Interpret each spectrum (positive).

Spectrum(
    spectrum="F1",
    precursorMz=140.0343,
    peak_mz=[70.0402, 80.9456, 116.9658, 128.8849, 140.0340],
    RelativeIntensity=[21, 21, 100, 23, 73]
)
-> Best ion formula, uncertain: C6H6NO3+. Some main peaks are unassigned, so the spectrum may be mixed. The spectrum may be mixed. Retention 243 s. Collision energy 30.

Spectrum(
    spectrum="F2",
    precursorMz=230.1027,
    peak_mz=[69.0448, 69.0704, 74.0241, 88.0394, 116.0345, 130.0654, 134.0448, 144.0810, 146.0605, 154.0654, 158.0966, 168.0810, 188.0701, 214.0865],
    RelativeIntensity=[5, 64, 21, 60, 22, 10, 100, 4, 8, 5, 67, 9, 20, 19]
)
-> Likely formula C10H15NO5 ([M+H]+, ion C10H16NO5+). Likely class: Carboxylic acids and derivatives. (p = 0.89). Retention 363 s. Collision energy 30.
Possible structures for C10H15NO5 [M+H]+ (probability): 12% 2-(cyclopentanecarbonylamino)butanedioic acid, O=C(O)CC(NC(=O)C1CCCC1)C(=O)O; 11% CCCC=CC(=O)NC(CC(=O)O)C(=O)O (in silico); 77% something else
Peak formulas, by exact mass: 146.0605 C9H8NO+ (loss of CH8O4); 134.0448 C4H8NO4+ (loss of C6H8O); 130.0654 C9H8N+ (loss of CH8O5); 116.0345 C4H6NO3+ (loss of C6H10O2); 88.0394 C3H6NO2+ (loss of C7H10O3); 74.0241 C2H4NO2+ (loss of C8H12O3); 69.0704 C5H9+ (loss of C5H7NO5)

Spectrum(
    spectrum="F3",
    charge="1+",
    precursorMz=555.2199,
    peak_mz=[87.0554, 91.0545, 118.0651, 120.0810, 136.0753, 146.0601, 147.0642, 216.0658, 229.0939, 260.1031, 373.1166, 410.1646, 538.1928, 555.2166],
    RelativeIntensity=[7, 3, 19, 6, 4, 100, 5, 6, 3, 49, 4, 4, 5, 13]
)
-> Fragments with one fitting formula: 120.0810 C8H10N+, 118.0651 C8H8N+, 87.0554 C3H7N2O+. Tentative formulas, best first: C26H31N6O8+ (score 0.26, explains 84%). Retention 370 s. Collision energy 30.

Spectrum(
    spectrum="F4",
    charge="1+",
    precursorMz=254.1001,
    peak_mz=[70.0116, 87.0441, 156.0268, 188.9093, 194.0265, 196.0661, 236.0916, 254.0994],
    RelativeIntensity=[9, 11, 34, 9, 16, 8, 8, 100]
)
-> Ion formula C10H17NNaO5+; adduct and structure open. This ion alone may not settle the call. Retention 417 s. Collision energy 30.

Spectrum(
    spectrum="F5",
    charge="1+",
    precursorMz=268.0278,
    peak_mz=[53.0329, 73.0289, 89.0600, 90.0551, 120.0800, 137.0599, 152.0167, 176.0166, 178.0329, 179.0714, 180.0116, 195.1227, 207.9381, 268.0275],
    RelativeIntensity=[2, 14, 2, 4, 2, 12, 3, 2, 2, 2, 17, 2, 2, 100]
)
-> Tentative formulas, best first: C11H10NO5S+ (score 0.84, explains 69%). If C11H10NO5S+: main product ions: 180.0116 C8H6NO2S+, 178.0329 C9H8NOS+, 176.0166 C9H6NOS+, 152.0167 C7H6NOS+, 137.0599 C8H9O2+, 120.0800 C8H10N+, 73.0289 C3H5O2+. Retention 374 s. Collision energy 30.

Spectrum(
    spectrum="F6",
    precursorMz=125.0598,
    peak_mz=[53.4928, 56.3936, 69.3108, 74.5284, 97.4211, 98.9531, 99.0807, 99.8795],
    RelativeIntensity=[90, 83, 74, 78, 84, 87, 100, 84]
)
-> Best ion formula, uncertain: C7H9O2+. Some main peaks are unassigned, so the spectrum may be mixed. Retention 406 s. Collision energy 30.

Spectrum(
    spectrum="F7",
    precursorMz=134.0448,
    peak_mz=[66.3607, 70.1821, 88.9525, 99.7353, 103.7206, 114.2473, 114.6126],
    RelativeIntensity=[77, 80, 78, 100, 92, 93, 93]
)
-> Ion formula C4H8NO4+; adduct and structure open. Possibly formed in the source. Some main peaks are unassigned, so the spectrum may be mixed. Retention 169 s. Collision energy 30.

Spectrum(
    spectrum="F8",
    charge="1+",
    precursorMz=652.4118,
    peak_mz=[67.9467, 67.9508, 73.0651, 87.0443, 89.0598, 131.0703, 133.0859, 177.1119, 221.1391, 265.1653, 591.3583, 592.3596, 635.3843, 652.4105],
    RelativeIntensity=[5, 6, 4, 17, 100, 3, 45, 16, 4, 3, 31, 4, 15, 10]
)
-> Tentatively HO-PEG14-OH, OCCOCCOCCOCCOCCOCCOCCOCCOCCOCCOCCOCCOCCOCCO (C28H58O15, [M+NH4]+). Likely class: Organooxygen compounds. (p = 0.60). Retention 433 s. Collision energy 30.
Possible structures for C28H58O15 [M+NH4]+ (probability): 60% HO-PEG14-OH, OCCOCCOCCOCCOCCOCCOCCOCCOCCOCCOCCOCCOCCOCCO; 40% something else
Peak formulas, by exact mass: 652.4105 precursor; 635.3843 C28H59O15+ (loss of NH3); 591.3583 C26H55O14+ (loss of C2H7NO); 221.1391 C10H21O5+; 177.1119 C8H17O4+; 89.0598 C4H9O2+; 87.0443 C4H7O2+

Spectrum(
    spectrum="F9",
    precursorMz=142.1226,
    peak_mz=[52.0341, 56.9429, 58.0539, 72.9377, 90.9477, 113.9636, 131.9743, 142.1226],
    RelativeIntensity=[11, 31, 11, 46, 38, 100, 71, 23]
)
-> Reads as inorganic or metal-containing ion. (p = 0.80) The spectrum may be mixed. Retention 101 s. Collision energy 30.

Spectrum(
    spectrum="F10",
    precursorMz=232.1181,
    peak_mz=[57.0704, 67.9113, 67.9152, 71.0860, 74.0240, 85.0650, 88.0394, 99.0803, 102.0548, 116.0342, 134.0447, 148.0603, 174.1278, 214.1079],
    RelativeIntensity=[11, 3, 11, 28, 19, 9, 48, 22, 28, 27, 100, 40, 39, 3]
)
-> Tentatively Asp-C6:0, CCCCCC(=O)NC(CC(=O)O)C(=O)O or a related isomer (C10H17NO5, [M+H]+). (p = 0.66). Retention 406 s. Collision energy 30.
Possible structures for C10H17NO5 [M+H]+ (probability): 23% Asp-C6:0, CCCCCC(=O)NC(CC(=O)O)C(=O)O; 77% something else
Peak formulas, by exact mass: 148.0603 C5H10NO4+ (loss of C5H8O); 134.0447 C4H8NO4+ (loss of C6H10O); 116.0342 C4H6NO3+ (loss of C6H12O2); 102.0548 C4H8NO2+ (loss of C6H10O3); 99.0803 C6H11O+ (loss of C4H7NO4); 88.0394 C3H6NO2+ (loss of C7H12O3); 85.0650 C5H9O+ (loss of C5H9NO4); 74.0240 C2H4NO2+ (loss of C8H14O3); 71.0860 C5H11+ (loss of C5H7NO5); 57.0704 C4H9+ (loss of C6H9NO5)

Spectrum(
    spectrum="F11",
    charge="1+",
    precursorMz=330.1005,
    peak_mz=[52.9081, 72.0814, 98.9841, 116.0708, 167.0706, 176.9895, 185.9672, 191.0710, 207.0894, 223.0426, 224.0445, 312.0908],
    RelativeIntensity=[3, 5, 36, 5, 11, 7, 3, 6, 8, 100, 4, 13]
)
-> Losses from the precursor: H2O to 312.0908. Fragments with one fitting formula: 167.0706 C9H11O3+. Retention 140 s. Collision energy 30.

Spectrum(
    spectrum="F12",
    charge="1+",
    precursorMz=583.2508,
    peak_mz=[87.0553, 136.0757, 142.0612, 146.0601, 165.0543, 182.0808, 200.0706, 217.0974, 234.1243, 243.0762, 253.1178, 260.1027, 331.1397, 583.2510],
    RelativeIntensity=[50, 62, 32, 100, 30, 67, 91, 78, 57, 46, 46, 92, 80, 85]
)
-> Fragments with one fitting formula: 142.0612 C5H8N3O2+, 136.0757 C8H10NO+, 87.0553 C3H7N2O+. Possible markers: 136.0757 (tyrosine immonium). Retention 388 s. Collision energy 30.

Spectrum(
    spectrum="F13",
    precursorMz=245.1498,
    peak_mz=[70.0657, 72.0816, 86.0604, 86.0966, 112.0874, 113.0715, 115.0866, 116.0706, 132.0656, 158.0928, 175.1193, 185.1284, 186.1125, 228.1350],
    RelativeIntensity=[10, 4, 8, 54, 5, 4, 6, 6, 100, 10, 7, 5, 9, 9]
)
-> Tentatively CC(C)CC(N)C(=O)N1CC(O)CC1C(=O)O or a related isomer (C11H20N2O4, [M+H]+). Likely class: Carboxylic acids and derivatives. (p = 0.67). Retention 117 s. Collision energy 30.
Possible structures for C11H20N2O4 [M+H]+ (probability): 67% CC(C)CC(N)C(=O)N1CC(O)CC1C(=O)O; 13% isoleucyl-hydroxyproline, CCC(C)C(N)C(=O)N1CC(O)CC1C(=O)O; 20% something else
Peak formulas, by exact mass: 186.1125 C9H16NO3+ (loss of C2H5NO); 185.1284 C9H17N2O2+ (loss of C2H4O2); 132.0656 C5H10NO3+ (loss of C6H11NO); 116.0706 C5H10NO2+ (loss of C6H11NO2); 115.0866 C5H11N2O+ (loss of C6H10O3); 86.0966 C5H12N+ (loss of C6H9NO4); 86.0604 C4H8NO+ (loss of C7H13NO3); 72.0816 C4H10N+ (loss of C7H11NO4); 70.0657 C4H8N+ (loss of C7H13NO4)

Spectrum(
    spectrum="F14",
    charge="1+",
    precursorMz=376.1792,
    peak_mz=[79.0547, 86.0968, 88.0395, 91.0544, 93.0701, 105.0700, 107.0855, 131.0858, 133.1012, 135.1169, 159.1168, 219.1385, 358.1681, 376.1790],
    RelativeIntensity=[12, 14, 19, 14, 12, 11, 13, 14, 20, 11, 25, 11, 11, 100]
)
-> Best ion formula, uncertain: C17H30NO6S+. (p = 0.78). Retention 405 s. Collision energy 30.
Peak formulas, by exact mass: 376.1790 precursor; 358.1681 C17H28NO5S+ (loss of H2O); 219.1385 C14H19O2+ (loss of C3H11NO4S); 159.1168 C12H15+; 135.1169 C10H15+; 131.0858 C10H11+; 107.0855 C8H11+; 105.0700 C8H9+; 93.0701 C7H9+; 91.0544 C7H7+; 88.0395 C3H6NO2+; 86.0968 C5H12N+; 79.0547 C6H7+

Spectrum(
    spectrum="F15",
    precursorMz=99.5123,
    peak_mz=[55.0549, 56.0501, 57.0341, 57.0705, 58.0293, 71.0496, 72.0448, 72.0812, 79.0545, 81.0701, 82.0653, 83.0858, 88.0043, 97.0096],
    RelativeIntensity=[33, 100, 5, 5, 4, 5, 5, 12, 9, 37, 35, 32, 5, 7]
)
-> Unassigned. The spectrum may be mixed. Retention 239 s. Collision energy 30.

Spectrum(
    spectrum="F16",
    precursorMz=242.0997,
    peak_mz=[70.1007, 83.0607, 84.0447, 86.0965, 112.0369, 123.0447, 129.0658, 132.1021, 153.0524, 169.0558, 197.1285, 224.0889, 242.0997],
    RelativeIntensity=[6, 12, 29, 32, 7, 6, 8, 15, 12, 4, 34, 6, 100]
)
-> Ion formula C9H17NNaO5+; adduct and structure open. (p = 1.00). Retention 206 s. Collision energy 30.
Peak formulas, by exact mass: 242.0997 precursor; 224.0889 C9H15NNaO4+ (loss of H2O); 153.0524 C6H10NaO3+ (loss of C3H7NO2); 132.1021 C6H14NO2+ (loss of C3H3NaO3); 123.0447 C7H7O2+ (loss of C2H10NNaO3); 112.0369 C3H7NNaO2+ (loss of C6H10O3); 86.0965 C5H12N+ (loss of C4H5NaO5); 84.0447 C4H6NO+ (loss of C5H11NaO4)

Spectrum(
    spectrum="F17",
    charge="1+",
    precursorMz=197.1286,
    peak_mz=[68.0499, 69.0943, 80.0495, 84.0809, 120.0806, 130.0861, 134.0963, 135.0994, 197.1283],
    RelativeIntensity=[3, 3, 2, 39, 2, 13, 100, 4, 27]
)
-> [M+H]+ of C10H16N2O2, probably alpha-Amino-1H-pyrrole-1-hexanoic acid, NC(CCCCn1cccc1)C(=O)O. Likely class: Carboxylic acids and derivatives. (p = 0.70). Retention 305 s. Collision energy 30.
Possible structures for C10H16N2O2 [M+H]+ (probability): 70% alpha-Amino-1H-pyrrole-1-hexanoic acid, NC(CCCCn1cccc1)C(=O)O; 30% something else
Peak formulas, by exact mass: 197.1283 precursor; 134.0963 C9H12N+ (loss of CH5NO2); 130.0861 C6H12NO2+ from *CCCCC(N)C(=O)O; 84.0809 C5H10N+ (loss of C5H7NO2)

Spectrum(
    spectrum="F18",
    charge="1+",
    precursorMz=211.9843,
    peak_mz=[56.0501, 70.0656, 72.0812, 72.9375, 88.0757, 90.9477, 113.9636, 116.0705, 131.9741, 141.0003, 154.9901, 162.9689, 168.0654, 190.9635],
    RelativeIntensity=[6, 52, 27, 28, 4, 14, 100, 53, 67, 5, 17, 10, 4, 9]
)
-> No confident match or formula. The spectrum may be mixed. Retention 60 s. Collision energy 30.

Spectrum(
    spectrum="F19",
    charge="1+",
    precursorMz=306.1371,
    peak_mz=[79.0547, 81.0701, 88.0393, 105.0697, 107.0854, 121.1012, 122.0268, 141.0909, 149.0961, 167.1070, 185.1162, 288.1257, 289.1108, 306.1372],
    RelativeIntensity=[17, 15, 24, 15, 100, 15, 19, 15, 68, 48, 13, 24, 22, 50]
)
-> Likely formula C13H23NO5S ([M+H]+, ion C13H24NO5S+). Likely class: Carboxylic acids and derivatives. (p = 0.90). Retention 346 s. Collision energy 30.
Peak formulas, by exact mass: 306.1372 precursor; 289.1108 C13H21O5S+ (loss of NH3); 288.1257 C13H22NO4S+ (loss of H2O); 167.1070 C10H15O2+ (loss of C3H9NO3S); 149.0961 C10H13O+ (loss of C3H11NO4S); 141.0909 C8H13O2+ (loss of C5H11NO3S); 122.0268 C3H8NO2S+ (loss of C10H16O3); 121.1012 C9H13+ (loss of C4H11NO5S); 107.0854 C8H11+ (loss of C5H13NO5S); 105.0697 C8H9+; 88.0393 C3H6NO2+; 81.0701 C6H9+; 79.0547 C6H7+

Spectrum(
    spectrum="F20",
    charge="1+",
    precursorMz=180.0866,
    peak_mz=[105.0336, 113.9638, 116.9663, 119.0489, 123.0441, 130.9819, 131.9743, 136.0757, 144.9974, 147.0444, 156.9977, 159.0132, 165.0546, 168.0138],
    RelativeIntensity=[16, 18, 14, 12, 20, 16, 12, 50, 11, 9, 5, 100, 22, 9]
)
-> Ion formula C6H14NO5+; adduct and structure open. A better scan would help confirm this. Some main peaks are unassigned, so the spectrum may be mixed. The spectrum may be mixed. Retention 68 s. Collision energy 30.

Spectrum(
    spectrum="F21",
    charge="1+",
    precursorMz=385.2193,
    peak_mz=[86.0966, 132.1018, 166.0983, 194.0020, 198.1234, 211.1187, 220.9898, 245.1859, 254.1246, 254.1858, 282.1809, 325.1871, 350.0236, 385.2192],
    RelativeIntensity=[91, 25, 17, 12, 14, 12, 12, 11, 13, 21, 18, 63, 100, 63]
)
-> Best ion formula, uncertain: C16H29N6O5+. (p = 0.50). Retention 425 s. Collision energy 30.
Peak formulas, by exact mass: 385.2192 precursor; 325.1871 C15H25N4O4+ (loss of CH4N2O); 282.1809 C14H24N3O3+ (loss of C2H5N3O2); 254.1858 C13H24N3O2+ (loss of C3H5N3O3); 254.1246 C10H16N5O3+ (loss of C6H13NO2); 245.1859 C12H25N2O3+ (loss of C4H4N4O2); 211.1187 C9H15N4O2+ (loss of C7H14N2O3); 198.1234 C9H16N3O2+ (loss of C7H13N3O3); 166.0983 C8H12N3O+; 132.1018 C6H14NO2+; 86.0966 C5H12N+

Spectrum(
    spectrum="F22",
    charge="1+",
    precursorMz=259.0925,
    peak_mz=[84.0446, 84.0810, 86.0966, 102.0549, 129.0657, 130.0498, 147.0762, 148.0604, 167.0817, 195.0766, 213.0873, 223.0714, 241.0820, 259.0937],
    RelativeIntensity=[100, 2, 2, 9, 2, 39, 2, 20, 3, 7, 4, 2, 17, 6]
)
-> Tentatively Glu-glu, NC(CCC(=O)O)C(=O)NC(CCC(=O)O)C(=O)O or a related isomer (C10H16N2O7, [M+H-H2O]+). Likely class: Carboxylic acids and derivatives. (p = 0.54). Retention 83 s. Collision energy 30.
Possible structures (probability): 54% Glu-glu, NC(CCC(=O)O)C(=O)NC(CCC(=O)O)C(=O)O as [M+H-H2O]+; 17% PyroGlu-Glu, O=C(O)CCC(NC(=O)C1CCC(=O)N1)C(=O)O as [M+H]+; 8% .gamma.-Glutamyl-L-glutamic Acid, NC(CCC(=O)NC(CCC(=O)O)C(=O)O)C(=O)O as [M+H-H2O]+; 21% something else
Peak formulas, by exact mass: 259.0937 precursor; 241.0820 C10H13N2O5+ (loss of H2O); 195.0766 C9H11N2O3+ (loss of CH2O2 + H2O); 148.0604 C5H10NO4+ (loss of C5H5NO2); 130.0498 C5H8NO3+ (loss of C5H7NO3); 102.0549 C4H8NO2+ (loss of C6H7NO4); 84.0446 C4H6NO+ (loss of C6H9NO5)

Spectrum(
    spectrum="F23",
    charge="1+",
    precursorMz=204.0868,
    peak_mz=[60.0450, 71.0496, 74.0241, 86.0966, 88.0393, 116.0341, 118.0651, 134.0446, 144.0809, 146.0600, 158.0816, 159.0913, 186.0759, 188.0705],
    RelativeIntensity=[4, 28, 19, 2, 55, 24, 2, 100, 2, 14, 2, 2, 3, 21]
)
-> [M+H]+ of C8H13NO5, probably 2-(butanoylamino)butanedioic acid, CCCC(=O)NC(CC(=O)O)C(=O)O. Likely class: Carboxylic acids and derivatives. (p = 0.74). Retention 183 s. Collision energy 30.
Possible structures for C8H13NO5 [M+H]+ (probability): 74% 2-(butanoylamino)butanedioic acid, CCCC(=O)NC(CC(=O)O)C(=O)O; 26% something else
Peak formulas, by exact mass: 134.0446 C4H8NO4+ from *NC(CC(=O)O)C(=O)O; 116.0341 C4H6NO3+ (loss of C4H8O2); 88.0393 C3H6NO2+ (loss of C5H8O3); 74.0241 C2H4NO2+ (loss of C6H10O3); 71.0496 C4H7O+ from *C(=O)CCC

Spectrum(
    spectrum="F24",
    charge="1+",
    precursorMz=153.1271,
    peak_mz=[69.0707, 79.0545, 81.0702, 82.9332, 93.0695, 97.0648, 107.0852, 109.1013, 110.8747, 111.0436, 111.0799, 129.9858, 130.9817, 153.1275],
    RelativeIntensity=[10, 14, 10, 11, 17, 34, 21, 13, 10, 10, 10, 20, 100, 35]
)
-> Ion formula C10H17O+; adduct and structure open. Retention 14 s. Collision energy 30.

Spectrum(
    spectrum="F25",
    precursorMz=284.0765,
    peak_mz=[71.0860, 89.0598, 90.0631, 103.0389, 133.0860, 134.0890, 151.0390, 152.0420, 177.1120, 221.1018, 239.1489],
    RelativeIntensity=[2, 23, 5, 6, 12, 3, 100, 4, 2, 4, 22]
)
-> Best ion formula, uncertain: C12H14NO7+. (p = 0.65) The spectrum may be mixed. Retention 275 s. Collision energy 30.
Peak formulas, by exact mass: 151.0390 C8H7O3+ (loss of C4H7NO4); 103.0389 C4H7O3+ (loss of C8H7NO4); 89.0598 C4H9O2+ (loss of C8H5NO5)

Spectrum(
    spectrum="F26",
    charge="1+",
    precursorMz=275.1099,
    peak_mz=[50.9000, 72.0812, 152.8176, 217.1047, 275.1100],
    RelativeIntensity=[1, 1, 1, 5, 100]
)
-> Best ion formula, uncertain: C10H20NaO7+. (p = 0.59). Retention 272 s. Collision energy 30.
Peak formulas, by exact mass: 275.1100 precursor; 217.1047 C8H18NaO5+ (loss of C2H2O2)

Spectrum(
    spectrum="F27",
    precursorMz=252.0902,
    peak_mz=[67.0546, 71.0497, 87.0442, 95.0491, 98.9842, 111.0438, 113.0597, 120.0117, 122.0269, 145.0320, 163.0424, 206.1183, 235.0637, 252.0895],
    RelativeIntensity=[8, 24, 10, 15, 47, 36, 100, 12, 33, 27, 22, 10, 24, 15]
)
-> Best ion formula, uncertain: C9H18NO5S+. (p = 0.80). Retention 117 s. Collision energy 30.
Peak formulas, by exact mass: 252.0895 precursor; 235.0637 C9H15O5S+ (loss of NH3); 163.0424 C6H11O3S+ (loss of C3H7NO2); 145.0320 C6H9O2S+ (loss of C3H9NO3); 122.0269 C3H8NO2S+ (loss of C6H10O3); 120.0117 C3H6NO2S+ (loss of C6H12O3); 113.0597 C6H9O2+ (loss of C3H9NO3S); 111.0438 C6H7O2+ (loss of C3H11NO3S); 95.0491 C6H7O+ (loss of C3H11NO4S); 87.0442 C4H7O2+ (loss of C5H11NO3S); 71.0497 C4H7O+ (loss of C5H11NO4S); 67.0546 C5H7+ (loss of C4H11NO5S)

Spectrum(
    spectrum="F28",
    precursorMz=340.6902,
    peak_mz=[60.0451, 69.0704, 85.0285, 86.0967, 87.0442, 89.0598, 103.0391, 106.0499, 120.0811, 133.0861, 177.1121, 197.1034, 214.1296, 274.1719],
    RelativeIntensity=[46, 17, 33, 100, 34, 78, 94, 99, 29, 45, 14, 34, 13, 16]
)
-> Fragments with one fitting formula: 120.0811 C8H10N+, 106.0499 C3H8NO3+, 103.0391 C4H7O3+, 89.0598 C4H9O2+, 87.0442 C4H7O2+, 86.0967 C5H12N+, 85.0285 C4H5O2+, 69.0704 C5H9+, 60.0451 C2H6NO+. Possible markers: 120.0811 (phenylalanine immonium), 89.0598 (polyethylene glycol unit), 86.0967 (leucine or isoleucine immonium). The spectrum may be mixed. Retention 340 s. Collision energy 30.

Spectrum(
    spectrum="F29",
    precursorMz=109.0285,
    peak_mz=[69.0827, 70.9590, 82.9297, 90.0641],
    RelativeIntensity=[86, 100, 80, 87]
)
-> Best ion formula, uncertain: C6H5O2+. Some main peaks are unassigned, so the spectrum may be mixed. The spectrum may be mixed. Retention 304 s. Collision energy 30.

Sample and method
Mass spectrometer: Thermo Scientific Q Exactive Plus
